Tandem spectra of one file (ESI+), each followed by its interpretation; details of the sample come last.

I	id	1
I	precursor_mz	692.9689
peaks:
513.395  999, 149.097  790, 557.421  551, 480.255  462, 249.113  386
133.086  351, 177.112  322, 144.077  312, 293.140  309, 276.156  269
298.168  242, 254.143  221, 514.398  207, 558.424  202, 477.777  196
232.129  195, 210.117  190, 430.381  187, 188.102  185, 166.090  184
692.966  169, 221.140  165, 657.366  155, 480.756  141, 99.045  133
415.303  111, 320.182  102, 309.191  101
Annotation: Small ions: 133.086 C6H13O3+, 99.045 C5H7O2+. RT = 733 s

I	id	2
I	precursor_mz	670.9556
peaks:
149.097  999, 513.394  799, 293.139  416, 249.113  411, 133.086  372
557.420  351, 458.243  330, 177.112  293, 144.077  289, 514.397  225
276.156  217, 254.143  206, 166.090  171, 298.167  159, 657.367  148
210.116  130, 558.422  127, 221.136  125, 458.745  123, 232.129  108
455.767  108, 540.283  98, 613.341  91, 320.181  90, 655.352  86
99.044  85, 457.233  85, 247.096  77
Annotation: Small ions: 149.097 C10H13O+, 99.044 C5H7O2+. RT = 734 s

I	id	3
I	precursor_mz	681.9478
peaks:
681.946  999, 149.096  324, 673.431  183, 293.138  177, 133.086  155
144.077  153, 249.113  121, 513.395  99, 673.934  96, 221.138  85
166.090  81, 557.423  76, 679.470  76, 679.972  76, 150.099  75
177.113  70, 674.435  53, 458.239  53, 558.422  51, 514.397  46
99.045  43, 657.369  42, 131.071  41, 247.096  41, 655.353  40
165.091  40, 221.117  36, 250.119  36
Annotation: Small ions: 149.096 C10H13O+, 133.086 C6H13O3+, 131.071 C6H11O3+. RT = 735 s

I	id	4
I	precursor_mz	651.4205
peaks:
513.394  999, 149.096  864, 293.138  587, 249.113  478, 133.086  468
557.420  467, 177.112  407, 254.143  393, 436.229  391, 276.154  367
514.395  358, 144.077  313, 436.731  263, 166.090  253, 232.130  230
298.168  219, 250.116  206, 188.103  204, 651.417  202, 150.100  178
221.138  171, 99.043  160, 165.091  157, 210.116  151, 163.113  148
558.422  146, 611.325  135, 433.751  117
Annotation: Small ions: 163.113 C11H15O+, 149.096 C10H13O+. RT = 736 s

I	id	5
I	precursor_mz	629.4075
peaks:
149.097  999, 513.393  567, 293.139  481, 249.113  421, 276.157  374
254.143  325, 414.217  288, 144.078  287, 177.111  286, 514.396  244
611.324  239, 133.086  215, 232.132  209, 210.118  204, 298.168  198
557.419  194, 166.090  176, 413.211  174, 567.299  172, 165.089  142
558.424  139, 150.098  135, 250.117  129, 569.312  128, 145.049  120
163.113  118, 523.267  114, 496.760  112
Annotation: Small ions: 149.097 C10H13O+, 133.086 C6H13O3+. RT = 737 s

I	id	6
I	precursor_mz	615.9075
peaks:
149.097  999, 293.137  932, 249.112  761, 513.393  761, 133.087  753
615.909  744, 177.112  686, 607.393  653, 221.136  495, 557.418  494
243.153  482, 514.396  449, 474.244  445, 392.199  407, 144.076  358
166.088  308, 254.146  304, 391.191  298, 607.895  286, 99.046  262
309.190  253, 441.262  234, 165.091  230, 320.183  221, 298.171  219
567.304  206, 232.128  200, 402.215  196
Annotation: Small ions: 149.097 C10H13O+, 144.076 C5H10N3O2+, 133.087 C6H13O3+. RT = 738 s

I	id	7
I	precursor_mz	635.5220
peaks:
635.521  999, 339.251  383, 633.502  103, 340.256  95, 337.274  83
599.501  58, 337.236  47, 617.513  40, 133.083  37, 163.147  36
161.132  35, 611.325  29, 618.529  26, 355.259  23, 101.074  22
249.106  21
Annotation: Neutral losses: H2O to 617.513, 2 H2O to 599.501. Small ions: 161.132 C12H17+. RT = 743 s

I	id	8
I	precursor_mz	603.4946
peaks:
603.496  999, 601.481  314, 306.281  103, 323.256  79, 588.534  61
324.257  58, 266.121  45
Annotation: Ion formula probably C36H68NaO5+. A better scan would help confirm this. RT = 745 s

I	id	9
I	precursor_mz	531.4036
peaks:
165.092  999 = C10H13O2+, 265.108  687, 431.384  454, 430.383  340 = C29H50O2+•, 531.403  216 = precursor
164.083  200 = C10H12O2+•, 166.092  134, 101.071  125, 432.388  110, 267.108  90
266.108  84, 147.076  83, 513.389  78, 433.394  72, 153.091  67 = C9H13O2+
493.282  65, 244.985  62, 137.094  61, 177.087  61, 262.250  60
267.997  60, 254.979  57, 413.374  57, 280.265  57, 149.095  51
329.223  50, 189.127  49 = C13H17O+, 432.350  48
Annotation: Likely vitamin e succinate, Cc1c(C)c2c(c(C)c1OC(=O)CCC(=O)O)CCC(C)(CCCC(C)CCCC(C)CCCC(C)C)O2 or a close isomer (C33H54O5, [M+H]+). Class: Prenol lipids. A better scan would help confirm this. Estimated probability 0.86. RT = 746 s.
Candidates for C33H54O5 [M+H]+, with the chance of each: vitamin e succinate, Cc1c(C)c2c(c(C)c1OC(=O)CCC(=O)O)CCC(C)(CCCC(C)CCCC(C)CCCC(C)C)O2, p=30%; Cc1c(C)c(OC(=O)CCC(=O)O)c(C)c2c1CCC(C)(CCCC(C)CCCC(C)CCCC(C)C)O2, p=16%; COC(=O)CC(=O)Oc1c(C)c(C)c2c(c1C)CCC(C)(CCCC(C)CCCC(C)CCCC(C)C)O2, p=11%; something else, p=43%

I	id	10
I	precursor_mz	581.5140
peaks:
263.238  999 = C18H31O+, 283.263  585 = C18H35O2+, 281.248  439 = C18H33O2+, 245.227  308 = C18H29+, 299.259  217 = C18H35O3+
264.240  207, 265.254  202 = C18H33O+, 225.185  173 = C14H25O2+, 149.132  167 = C11H17+, 111.116  142 = C8H15+
181.158  120 = C12H21O+, 175.147  111 = C13H19+, 163.147  108, 193.158  107 = C13H21O+, 161.134  105
179.142  104 = C12H19O+, 282.251  103, 247.242  101 = C18H31+, 545.491  101 = C36H65O3+ loss of 2 H2O, 151.146  98
207.176  92, 199.169  92 = C12H23O2+, 284.267  89, 197.153  84 = C12H21O2+, 183.139  82
185.155  82, 125.096  81 = C8H13O+, 143.107  81 = C8H15O2+
Annotation: [M+H]+ of C36H68O5; a weak lead is 12-[(Z,12R)-12-hydroxyoctadec-9-enoyl]oxyoctadecanoic acid, CCCCCCC(O)CC=CCCCCCCCC(=O)OC(CCCCCC)CCCCCCCCCCC(=O)O or something close to it. Class: Fatty Acyls. Estimated probability 0.51. RT = 747 s.
Candidates for C36H68O5 [M+H]+, with the chance of each: 12-[(Z,12R)-12-hydroxyoctadec-9-enoyl]oxyoctadecanoic acid, CCCCCCC(O)CC=CCCCCCCCC(=O)OC(CCCCCC)CCCCCCCCCCC(=O)O, p=24%; something else, p=76%

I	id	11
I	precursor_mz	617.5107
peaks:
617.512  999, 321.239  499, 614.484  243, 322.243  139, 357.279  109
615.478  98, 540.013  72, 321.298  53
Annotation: Ion formula probably C37H70NaO5+. A better scan would help confirm this. RT = 754 s

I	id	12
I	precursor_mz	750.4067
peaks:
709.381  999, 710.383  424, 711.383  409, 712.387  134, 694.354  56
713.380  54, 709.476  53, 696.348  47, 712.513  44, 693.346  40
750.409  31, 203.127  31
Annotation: Tentative formulas, best first: C39H60NO13+, score 0.25. RT = 763 s

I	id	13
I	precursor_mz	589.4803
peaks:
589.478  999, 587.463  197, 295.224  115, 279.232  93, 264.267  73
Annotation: Composition C35H66NaO5+; not identified further. A better scan would help confirm this. RT = 765 s

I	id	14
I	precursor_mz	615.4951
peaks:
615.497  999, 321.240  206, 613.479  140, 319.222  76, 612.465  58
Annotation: Ion formula probably C39H67O5+. A better scan would help confirm this. RT = 772 s

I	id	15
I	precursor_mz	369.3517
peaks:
369.352  999 = precursor, 147.117  344 = C11H15+, 161.132  297 = C12H17+, 175.147  227, 135.117  128 = C10H15+
105.068  125, 201.162  99, 133.101  91 = C10H13+, 149.135  91, 229.195  89 = C17H25+ loss of C10H20
119.086  88, 215.180  82 = C16H23+ loss of C11H22, 123.117  68 = C9H15+, 173.134  68, 189.165  67 = C14H21+ loss of C13H24
193.196  67, 259.247  66, 109.103  66, 162.138  62, 248.247  60
121.101  58 = C9H13+, 203.180  57 = C15H23+ loss of C12H22, 177.161  54, 243.212  47 = C18H27+ loss of C9H18, 273.260  44
179.179  42 = C13H23+ loss of C14H22, 137.132  36 = C10H17+, 191.187  35
Annotation: Composition C27H45+; not identified further. Class: Steroids and steroid derivatives. A better scan would help confirm this. Estimated probability 0.98. RT = 784 s

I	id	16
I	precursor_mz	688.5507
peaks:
414.300  999 = C26H40NO3+, 415.305  353, 339.266  130 = C24H35O+, 416.303  130, 229.160  122 = C16H21O+
121.101  121 = C9H13+, 670.558  113, 321.257  98 = C24H33+, 161.134  88, 149.137  80
215.183  78, 158.081  77 = C7H12NO3+, 243.173  68 = C17H23O+, 671.537  60, 159.113  56
187.146  56, 169.112  53, 213.158  53
Annotation: [M+H]+ of C42H73NO6; a weak lead is CCCCCCCCCCCCCCCC(=O)OC1CCC2(C)C(CCC3C2CC(O)C2(C)C(C(C)CCC(=O)NCC(=O)O)CCC32)C1 or something close to it. Class: Steroids and steroid derivatives. Estimated probability 0.52. RT = 787 s.
Candidates for C42H73NO6 [M+H]+, with the chance of each: CCCCCCCCCCCCCCCC(=O)OC1CCC2(C)C(CCC3C2CC(O)C2(C)C(C(C)CCC(=O)NCC(=O)O)CCC32)C1, p=25%; CCCCCCCCCCCCCCCC(=O)OC1CC2C(CCC3CC(O)CCC32C)C2CCC(C(C)CCC(=O)NCC(=O)O)C12C (in silico), p=7%; CCCCCCCCCCCCCCCC(=O)OC1CC2CC(O)CCC2(C)C2CCC3(C)C(C(C)CCC(=O)NCC(=O)O)CCC3C12 (in silico), p=3%; something else, p=65%

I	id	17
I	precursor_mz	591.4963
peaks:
591.496  999 = precursor, 589.482  61, 295.223  61 = C16H32NaO3+, 323.255  37 = C18H36NaO3+, 589.405  24
296.235  21
Annotation: Ion formula probably C35H68NaO5+. Estimated probability 0.55. RT = 805 s

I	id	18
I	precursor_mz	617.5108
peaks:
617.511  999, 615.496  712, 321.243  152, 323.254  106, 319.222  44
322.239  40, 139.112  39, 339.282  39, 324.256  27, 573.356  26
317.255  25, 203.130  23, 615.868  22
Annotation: Likely formula C37H70O5 ([M+Na]+, ion C37H70NaO5+). RT = 810 s

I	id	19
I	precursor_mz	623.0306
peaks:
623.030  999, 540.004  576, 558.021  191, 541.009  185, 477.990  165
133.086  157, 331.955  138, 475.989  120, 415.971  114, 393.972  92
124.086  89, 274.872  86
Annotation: Small ions: 133.086 C6H13O3+, 124.086 C6H10N3+. RT = 819 s

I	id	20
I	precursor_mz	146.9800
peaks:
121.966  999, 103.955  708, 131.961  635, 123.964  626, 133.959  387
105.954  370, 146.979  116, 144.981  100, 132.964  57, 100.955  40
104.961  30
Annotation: Likely inorganic or metal-containing ion. Estimated probability 0.80. RT = 827 s

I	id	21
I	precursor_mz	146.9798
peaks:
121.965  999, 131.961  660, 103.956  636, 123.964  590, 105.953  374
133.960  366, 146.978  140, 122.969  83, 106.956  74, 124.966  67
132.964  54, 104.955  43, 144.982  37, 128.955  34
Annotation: Likely inorganic or metal-containing ion. Estimated probability 0.80. RT = 831 s

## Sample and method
Sample origin: Homo sapiens
Mass spectrometer: maXis
Study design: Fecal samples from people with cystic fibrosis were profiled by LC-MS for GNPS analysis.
This injection: material: feces; clinical group: cystic fibrosis
Study: CF Fecal study
Tags: cystic fibrosis, fecal
